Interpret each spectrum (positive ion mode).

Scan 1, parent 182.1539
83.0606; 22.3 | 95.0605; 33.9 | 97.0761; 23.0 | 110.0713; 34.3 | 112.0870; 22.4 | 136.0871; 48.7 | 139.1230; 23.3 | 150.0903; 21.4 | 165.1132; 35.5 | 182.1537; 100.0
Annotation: Best ion formula, uncertain: C11H20NO+. Another ion of the same compound would help confirm this. tR 11.9 min.

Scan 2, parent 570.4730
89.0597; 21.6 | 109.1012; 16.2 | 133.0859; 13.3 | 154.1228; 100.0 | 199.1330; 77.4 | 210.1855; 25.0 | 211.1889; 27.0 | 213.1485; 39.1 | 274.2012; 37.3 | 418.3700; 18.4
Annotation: Ion C33H64NO6+, likely [M+H]+ of C33H63NO6; structure open. Estimated probability 0.73. tR 12.0 min.
Fragment ions: 109.1012 = C8H13+; 154.1228 = C9H16NO+; 199.1330 = C11H19O3+; 210.1855 = C13H24NO+; 213.1485 = C12H21O3+; 274.2012 = C14H28NO4+

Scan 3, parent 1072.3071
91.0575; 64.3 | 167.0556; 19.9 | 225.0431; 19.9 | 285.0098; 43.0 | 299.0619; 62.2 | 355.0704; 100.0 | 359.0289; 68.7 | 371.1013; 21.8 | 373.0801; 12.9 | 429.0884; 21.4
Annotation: Likely siloxane background ion. Estimated probability 0.95. tR 12.8 min.

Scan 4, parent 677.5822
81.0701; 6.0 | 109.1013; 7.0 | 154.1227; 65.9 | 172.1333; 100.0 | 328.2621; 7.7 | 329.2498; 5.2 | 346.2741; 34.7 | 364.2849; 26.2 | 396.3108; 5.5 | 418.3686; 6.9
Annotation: Ranked ion formulas (unconfirmed): C41H77N2O5+ (score 0.77, explains 81%). Assuming C41H77N2O5+: fragments: 418.3686 C27H48NO2+, 396.3108 C23H42NO4+, 364.2849 C22H38NO3+, 346.2741 C22H36NO2+, 172.1333 C9H18NO2+, 154.1227 C9H16NO+, 109.1013 C8H13+, 81.0701 C6H9+. tR 12.6 min.

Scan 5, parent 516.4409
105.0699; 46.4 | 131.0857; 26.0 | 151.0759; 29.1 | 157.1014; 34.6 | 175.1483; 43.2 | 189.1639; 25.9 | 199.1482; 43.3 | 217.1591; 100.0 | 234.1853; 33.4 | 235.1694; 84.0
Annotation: The ion is C33H58NO3+. This scan alone may not settle the call. Estimated probability 0.96. tR 12.5 min.
Fragment ions: 105.0699 = C8H9+; 131.0857 = C10H11+; 151.0759 = C9H11O2+; 157.1014 = C12H13+; 175.1483 = C13H19+; 189.1639 = C14H21+; 199.1482 = C15H19+; 217.1591 = C15H21O+; 234.1853 = C15H24NO+; 235.1694 = C15H23O2+

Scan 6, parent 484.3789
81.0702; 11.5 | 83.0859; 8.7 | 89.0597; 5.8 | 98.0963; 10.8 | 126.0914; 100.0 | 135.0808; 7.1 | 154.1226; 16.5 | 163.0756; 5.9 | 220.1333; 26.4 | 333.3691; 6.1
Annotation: Best ion formula, uncertain: C31H50NO3+. Estimated probability 0.62. tR 12.1 min.
Fragment ions: 81.0702 = C6H9+; 83.0859 = C6H11+; 98.0963 = C6H12N+; 126.0914 = C7H12NO+; 135.0808 = C9H11O+; 154.1226 = C9H16NO+; 163.0756 = C10H11O2+; 220.1333 = C13H18NO2+

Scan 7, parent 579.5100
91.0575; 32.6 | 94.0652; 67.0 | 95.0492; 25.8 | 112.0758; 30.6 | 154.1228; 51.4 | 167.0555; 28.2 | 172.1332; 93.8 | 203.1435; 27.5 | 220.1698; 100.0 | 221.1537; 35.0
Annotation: By mass alone: 172.1332 C9H18NO2+, 154.1228 C9H16NO+, 112.0758 C6H10NO+, 95.0492 C6H7O+, 94.0652 C6H8N+. Ranked ion formulas (unconfirmed): C35H67N2O4+ (score 0.44, explains 86%). tR 12.0 min.

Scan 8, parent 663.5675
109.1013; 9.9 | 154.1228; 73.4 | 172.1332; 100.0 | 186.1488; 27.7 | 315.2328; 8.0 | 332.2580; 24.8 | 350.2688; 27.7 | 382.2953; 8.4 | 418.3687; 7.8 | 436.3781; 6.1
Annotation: Ranked ion formulas (unconfirmed): C40H75N2O5+ (score 0.58, explains 86%). Assuming C40H75N2O5+: fragments: 436.3781 C27H50NO3+, 418.3687 C27H48NO2+, 382.2953 C22H40NO4+, 350.2688 C21H36NO3+, 332.2580 C21H34NO2+, 315.2328 C21H31O2+, 186.1488 C10H20NO2+, 172.1332 C9H18NO2+, 154.1228 C9H16NO+, 109.1013 C8H13+. tR 12.3 min.

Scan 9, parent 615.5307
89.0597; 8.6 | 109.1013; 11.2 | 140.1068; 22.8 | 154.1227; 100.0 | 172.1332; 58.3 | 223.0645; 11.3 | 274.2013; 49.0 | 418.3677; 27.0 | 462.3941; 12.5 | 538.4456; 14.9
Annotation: Best ion formula, uncertain: C35H71N2O6+. Estimated probability 0.65. tR 12.0 min.
Fragment ions: 109.1013 = C8H13+; 140.1068 = C8H14NO+; 154.1227 = C9H16NO+; 172.1332 = C9H18NO2+; 274.2013 = C14H28NO4+; 538.4456 = C32H60NO5+ (C3H11NO lost)

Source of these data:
Source given for the study: environmental samples
Instrument: Q Exactive
Preparation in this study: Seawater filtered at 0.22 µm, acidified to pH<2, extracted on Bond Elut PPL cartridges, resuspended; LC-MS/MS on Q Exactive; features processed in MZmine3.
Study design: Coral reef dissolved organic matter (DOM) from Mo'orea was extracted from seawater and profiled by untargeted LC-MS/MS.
Setting: coral reef, Mo'orea
Method: Q Exactive LC-MS/MS, PPL extract
Material: seawater DOM (PPL extract)
Dataset: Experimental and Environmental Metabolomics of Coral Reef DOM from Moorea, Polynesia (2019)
